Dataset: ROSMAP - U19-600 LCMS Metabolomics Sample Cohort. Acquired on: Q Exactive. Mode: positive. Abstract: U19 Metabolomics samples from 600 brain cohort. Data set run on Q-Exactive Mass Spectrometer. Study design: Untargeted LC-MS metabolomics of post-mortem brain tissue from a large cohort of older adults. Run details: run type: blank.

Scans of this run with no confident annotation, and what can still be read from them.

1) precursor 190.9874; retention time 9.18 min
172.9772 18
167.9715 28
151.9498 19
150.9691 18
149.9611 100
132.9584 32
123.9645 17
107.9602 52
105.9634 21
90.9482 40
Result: Reads as inorganic or metal-containing ion. Estimated probability 0.80.

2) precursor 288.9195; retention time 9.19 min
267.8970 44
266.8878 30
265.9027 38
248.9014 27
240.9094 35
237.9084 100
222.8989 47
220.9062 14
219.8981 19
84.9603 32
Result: Reads as inorganic or metal-containing ion. Estimated probability 0.80.

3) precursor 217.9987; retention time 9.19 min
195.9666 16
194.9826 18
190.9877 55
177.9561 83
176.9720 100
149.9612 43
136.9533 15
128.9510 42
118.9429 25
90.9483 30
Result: Reads as inorganic or metal-containing ion. Estimated probability 0.80.
